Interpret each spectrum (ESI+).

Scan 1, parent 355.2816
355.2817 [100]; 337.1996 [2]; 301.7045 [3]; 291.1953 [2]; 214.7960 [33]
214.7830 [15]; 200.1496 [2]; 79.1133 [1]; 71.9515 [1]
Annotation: Best ion formula, uncertain: C19H40NaO4+. This ion alone may not settle the call. RT 12.3 min.

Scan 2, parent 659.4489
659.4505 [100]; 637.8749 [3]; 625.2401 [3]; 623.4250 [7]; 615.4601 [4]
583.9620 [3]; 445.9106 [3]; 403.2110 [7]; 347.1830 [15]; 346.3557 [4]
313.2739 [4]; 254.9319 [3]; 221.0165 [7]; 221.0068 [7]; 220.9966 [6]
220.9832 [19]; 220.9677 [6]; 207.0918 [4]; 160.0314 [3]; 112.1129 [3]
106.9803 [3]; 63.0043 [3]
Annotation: Losses from the precursor: CO2 to 615.4601. Small ions: 112.1129 C7H14N+. Formula: undetermined. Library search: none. RT 12.3 min.

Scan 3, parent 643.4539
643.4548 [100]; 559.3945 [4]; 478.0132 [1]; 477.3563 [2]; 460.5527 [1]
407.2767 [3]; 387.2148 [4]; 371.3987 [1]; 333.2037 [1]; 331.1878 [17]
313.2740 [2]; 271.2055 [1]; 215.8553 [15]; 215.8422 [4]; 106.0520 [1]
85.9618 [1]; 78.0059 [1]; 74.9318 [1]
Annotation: Best ion formula, uncertain: C37H64NaO7+. This ion alone may not settle the call. (p = 0.78). RT 12.4 min.
Fragment ions: m/z 271.2055 C19H27O+; m/z 313.2740 C19H37O3+; m/z 331.1878 C18H28NaO4+; m/z 333.2037 C18H30NaO4+; m/z 387.2148 C21H32NaO5+; m/z 407.2767 C22H40NaO5+; m/z 477.3563 C27H50NaO5+; m/z 643.4548 C37H64NaO7+ precursor

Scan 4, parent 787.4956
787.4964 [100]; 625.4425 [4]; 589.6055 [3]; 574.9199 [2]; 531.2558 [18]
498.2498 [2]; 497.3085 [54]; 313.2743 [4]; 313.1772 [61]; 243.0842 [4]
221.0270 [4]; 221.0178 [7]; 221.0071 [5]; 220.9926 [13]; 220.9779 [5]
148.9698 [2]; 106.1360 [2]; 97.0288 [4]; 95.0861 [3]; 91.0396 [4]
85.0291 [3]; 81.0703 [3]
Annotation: C43H72NaO11+; most likely C43H72O11 as [M+Na]+. No structure assigned. (p = 0.81). RT 12.4 min.
Fragment ions: m/z 81.0703 C6H9+; m/z 85.0291 C4H5O2+; m/z 91.0396 C3H7O3+; m/z 95.0861 C7H11+; m/z 97.0288 C5H5O2+; m/z 220.9926 C6H5O9+; m/z 221.0071 C8H6NaO6+; m/z 221.0270 C5H10NaO8+; m/z 243.0842 C9H16NaO6+; m/z 313.1772 C18H26NaO3+; m/z 313.2743 C19H37O3+; m/z 497.3085 C25H46NaO8+; m/z 531.2558 C27H40NaO9+; m/z 625.4425 C37H62NaO6+; m/z 787.4964 C43H72NaO11+ precursor

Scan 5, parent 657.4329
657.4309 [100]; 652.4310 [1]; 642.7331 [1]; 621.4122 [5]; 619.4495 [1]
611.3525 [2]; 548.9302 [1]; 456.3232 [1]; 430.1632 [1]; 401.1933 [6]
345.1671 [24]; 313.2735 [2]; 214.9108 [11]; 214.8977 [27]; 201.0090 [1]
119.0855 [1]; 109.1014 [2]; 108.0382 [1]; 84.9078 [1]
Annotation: Losses from the precursor: 2 H2O to 621.4122. Small ions: 109.1014 C8H13+. Formula: undetermined. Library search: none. RT 12.4 min.

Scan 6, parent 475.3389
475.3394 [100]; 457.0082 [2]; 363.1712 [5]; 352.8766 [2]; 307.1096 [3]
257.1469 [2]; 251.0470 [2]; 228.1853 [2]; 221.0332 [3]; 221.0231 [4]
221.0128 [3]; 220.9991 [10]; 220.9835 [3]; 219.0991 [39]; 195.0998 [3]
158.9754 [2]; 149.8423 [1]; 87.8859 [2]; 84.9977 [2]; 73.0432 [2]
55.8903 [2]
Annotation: Best ion formula, uncertain: C27H48NaO5+. A better scan would help confirm this. (p = 0.79). RT 12.4 min.
Fragment ions: m/z 195.0998 C9H16NaO3+; m/z 219.0991 C11H16NaO3+; m/z 475.3394 C27H48NaO5+ precursor

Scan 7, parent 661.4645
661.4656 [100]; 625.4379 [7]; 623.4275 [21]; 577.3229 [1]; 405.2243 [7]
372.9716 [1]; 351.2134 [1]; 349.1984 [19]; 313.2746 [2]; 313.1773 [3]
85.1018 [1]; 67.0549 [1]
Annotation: Best ion formula, uncertain: C37H66NaO8+. (p = 0.80). RT 12.4 min.
Fragment ions: m/z 313.1773 C18H26NaO3+; m/z 313.2746 C19H37O3+; m/z 349.1984 C18H30NaO5+; m/z 351.2134 C18H32NaO5+; m/z 405.2243 C21H34NaO6+; m/z 661.4656 C37H66NaO8+ precursor

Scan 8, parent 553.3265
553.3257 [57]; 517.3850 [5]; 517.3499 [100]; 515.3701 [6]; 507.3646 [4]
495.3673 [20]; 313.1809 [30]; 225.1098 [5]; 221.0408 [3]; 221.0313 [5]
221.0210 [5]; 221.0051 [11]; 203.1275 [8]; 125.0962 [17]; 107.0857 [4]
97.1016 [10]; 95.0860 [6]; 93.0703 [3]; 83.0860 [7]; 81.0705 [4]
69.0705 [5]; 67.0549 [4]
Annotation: Losses from the precursor: HCl to 517.3499. Small ions: 125.0962 C8H13O+, 97.1016 C7H13+, 95.0860 C7H11+, 83.0860 C6H11+, 69.0705 C5H9+. Formula: undetermined. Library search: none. RT 12.4 min.

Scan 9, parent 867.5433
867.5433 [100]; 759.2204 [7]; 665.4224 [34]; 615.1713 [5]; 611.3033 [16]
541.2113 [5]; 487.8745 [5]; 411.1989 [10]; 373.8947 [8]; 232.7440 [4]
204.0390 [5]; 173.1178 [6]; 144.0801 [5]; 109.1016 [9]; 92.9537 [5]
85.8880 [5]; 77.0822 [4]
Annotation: Small ions: 173.1178 C9H17O3+, 109.1016 C8H13+. Formula: undetermined. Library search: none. RT 12.5 min.

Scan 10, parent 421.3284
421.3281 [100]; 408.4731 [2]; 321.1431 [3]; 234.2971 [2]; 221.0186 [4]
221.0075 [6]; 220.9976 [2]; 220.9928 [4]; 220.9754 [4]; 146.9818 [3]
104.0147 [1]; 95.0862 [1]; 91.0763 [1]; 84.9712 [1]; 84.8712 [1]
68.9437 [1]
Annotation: Best ion formula, uncertain: C24H46NaO4+. This ion alone may not settle the call. RT 12.6 min.

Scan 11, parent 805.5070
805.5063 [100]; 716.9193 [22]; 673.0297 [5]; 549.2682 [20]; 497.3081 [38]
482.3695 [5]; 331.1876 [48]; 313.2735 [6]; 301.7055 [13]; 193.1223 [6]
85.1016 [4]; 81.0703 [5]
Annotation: C43H74NaO12+; most likely C43H74O12 as [M+Na]+. No structure assigned. (p = 0.89). RT 12.7 min.
Fragment ions: m/z 81.0703 C6H9+; m/z 85.1016 C6H13+; m/z 193.1223 C12H17O2+; m/z 313.2735 C19H37O3+; m/z 331.1876 C18H28NaO4+; m/z 497.3081 C25H46NaO8+; m/z 549.2682 C27H42NaO10+; m/z 805.5063 C43H74NaO12+ precursor

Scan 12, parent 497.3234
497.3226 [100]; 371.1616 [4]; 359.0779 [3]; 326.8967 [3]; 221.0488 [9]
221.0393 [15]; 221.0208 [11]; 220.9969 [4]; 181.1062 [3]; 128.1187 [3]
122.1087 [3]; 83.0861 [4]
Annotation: Small ions: 128.1187 C6H14N3+, 83.0861 C6H11+. Formula: undetermined. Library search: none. RT 12.8 min.

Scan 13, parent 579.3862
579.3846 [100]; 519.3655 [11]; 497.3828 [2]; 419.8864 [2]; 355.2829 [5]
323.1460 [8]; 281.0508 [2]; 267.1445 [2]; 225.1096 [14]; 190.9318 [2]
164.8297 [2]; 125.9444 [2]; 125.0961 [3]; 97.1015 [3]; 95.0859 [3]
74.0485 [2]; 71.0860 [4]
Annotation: Best ion formula, uncertain: C31H56NaO8+. (p = 0.85). RT 12.8 min.
Fragment ions: m/z 71.0860 C5H11+; m/z 95.0859 C7H11+; m/z 97.1015 C7H13+; m/z 125.0961 C8H13O+; m/z 225.1096 C10H18NaO4+; m/z 267.1445 C11H23O7+; m/z 323.1460 C15H24NaO6+; m/z 355.2829 C19H40NaO4+; m/z 519.3655 C29H52NaO6+ (loss of C2H4O2); m/z 579.3846 C31H56NaO8+ precursor

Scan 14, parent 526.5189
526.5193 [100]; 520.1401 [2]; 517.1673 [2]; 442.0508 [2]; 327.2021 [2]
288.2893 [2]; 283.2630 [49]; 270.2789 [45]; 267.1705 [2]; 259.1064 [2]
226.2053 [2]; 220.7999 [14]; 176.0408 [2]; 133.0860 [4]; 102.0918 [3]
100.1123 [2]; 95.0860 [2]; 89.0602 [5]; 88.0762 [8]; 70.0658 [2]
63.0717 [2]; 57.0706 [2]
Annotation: Best ion formula, uncertain: C33H68NO3+. (p = 0.77). RT 12.8 min.
Fragment ions: m/z 70.0658 C4H8N+; m/z 88.0762 C4H10NO+; m/z 100.1123 C6H14N+; m/z 102.0918 C5H12NO+; m/z 270.2789 C17H36NO+; m/z 283.2630 C18H35O2+; m/z 288.2893 C17H38NO2+; m/z 526.5193 C33H68NO3+ precursor

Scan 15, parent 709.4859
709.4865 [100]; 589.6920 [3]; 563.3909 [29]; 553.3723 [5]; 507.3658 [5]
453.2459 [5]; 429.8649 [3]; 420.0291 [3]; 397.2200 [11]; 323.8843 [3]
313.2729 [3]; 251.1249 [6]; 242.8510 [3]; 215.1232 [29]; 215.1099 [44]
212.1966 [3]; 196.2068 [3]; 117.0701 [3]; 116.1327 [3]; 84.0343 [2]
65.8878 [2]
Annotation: Best ion formula, uncertain: C38H70NaO10+. This ion alone may not settle the call. RT 12.8 min.

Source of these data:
Source given for the study: environmental samples
Extract: PPL solid-phase extraction
Method: laboratory 8
Material: algae extract 45% in marine DOM
Title: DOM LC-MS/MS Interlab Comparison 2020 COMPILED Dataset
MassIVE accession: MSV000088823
